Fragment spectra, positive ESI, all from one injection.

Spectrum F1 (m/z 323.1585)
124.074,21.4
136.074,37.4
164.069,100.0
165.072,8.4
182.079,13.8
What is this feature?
Best ion formula, uncertain: C16H23N2O5+. Eluted at 3.1 min.

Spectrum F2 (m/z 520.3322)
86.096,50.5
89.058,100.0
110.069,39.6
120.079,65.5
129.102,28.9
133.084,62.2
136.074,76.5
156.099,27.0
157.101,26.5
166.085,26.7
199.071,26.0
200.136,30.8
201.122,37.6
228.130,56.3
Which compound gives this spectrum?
Best ion formula, uncertain: C22H50NO12+. Eluted at 3.2 min.

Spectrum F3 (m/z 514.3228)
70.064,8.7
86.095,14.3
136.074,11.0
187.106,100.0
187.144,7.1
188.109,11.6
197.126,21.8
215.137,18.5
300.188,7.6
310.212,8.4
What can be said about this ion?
Best ion formula, uncertain: C24H44N5O7+. Eluted at 3.2 min.

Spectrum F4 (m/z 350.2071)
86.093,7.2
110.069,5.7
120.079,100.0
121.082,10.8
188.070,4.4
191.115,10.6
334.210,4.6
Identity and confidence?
Tentatively Ala-Phe-Leu, CC(C)CC(NC(=O)C(Cc1ccccc1)NC(=O)C(C)N)C(=O)O or a related isomer (C18H27N3O4, [M+H]+). Eluted at 3.2 min.
Structure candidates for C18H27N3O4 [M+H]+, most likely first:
  Ala-Phe-Leu, CC(C)CC(NC(=O)C(Cc1ccccc1)NC(=O)C(C)N)C(=O)O 0.06
  Ala-Phe-Ile, CCC(C)C(NC(=O)C(Cc1ccccc1)NC(=O)C(C)N)C(=O)O 0.04
  other 0.90

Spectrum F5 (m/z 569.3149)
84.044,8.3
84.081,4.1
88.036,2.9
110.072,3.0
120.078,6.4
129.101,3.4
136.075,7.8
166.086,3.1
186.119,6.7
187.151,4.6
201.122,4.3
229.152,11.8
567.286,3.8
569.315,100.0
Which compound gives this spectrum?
By mass alone: 84.081 C5H10N+, 84.044 C4H6NO+. Possible markers: 84.081 (lysine or pipecolate immonium), 84.044 (glutamate or glutamine fragment). Eluted at 3.3 min.

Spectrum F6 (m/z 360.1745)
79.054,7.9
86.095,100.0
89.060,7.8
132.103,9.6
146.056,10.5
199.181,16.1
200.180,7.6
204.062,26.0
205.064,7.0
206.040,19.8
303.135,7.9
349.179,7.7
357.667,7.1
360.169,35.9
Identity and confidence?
Best ion formula, uncertain: C15H26N3O7+. The call may need more than this one scan. Eluted at 3.4 min.

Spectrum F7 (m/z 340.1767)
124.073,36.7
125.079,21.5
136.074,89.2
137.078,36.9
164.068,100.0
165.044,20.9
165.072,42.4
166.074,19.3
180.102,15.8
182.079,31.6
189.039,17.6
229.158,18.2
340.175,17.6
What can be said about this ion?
Best ion formula, uncertain: C14H30NO6S+. This scan alone may not settle the call. Eluted at 3.4 min.

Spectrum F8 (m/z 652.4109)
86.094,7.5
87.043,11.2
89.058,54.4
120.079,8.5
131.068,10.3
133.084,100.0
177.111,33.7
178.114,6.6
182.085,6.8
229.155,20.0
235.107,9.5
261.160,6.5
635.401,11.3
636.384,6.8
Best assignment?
Peaks explained: 229.155 C16H21O+, 177.111 C8H17O4+, 133.084 C6H13O3+, 89.058 C4H9O2+. Best ion formula, uncertain: C28H62NO15+. Eluted at 3.5 min.

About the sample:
Organism: Homo sapiens
Acquired on: maXis
Study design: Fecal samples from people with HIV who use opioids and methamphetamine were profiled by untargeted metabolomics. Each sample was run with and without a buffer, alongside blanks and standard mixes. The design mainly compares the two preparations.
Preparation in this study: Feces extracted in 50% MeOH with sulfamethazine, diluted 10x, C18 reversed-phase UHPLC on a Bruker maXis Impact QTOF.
This injection: method: C18 RP-UHPLC, Bruker maXis Impact; clinical group: HIV infection with opioid and methamphetamine addiction; extract: 50% methanol; material: feces; treatment: no buffer
Project: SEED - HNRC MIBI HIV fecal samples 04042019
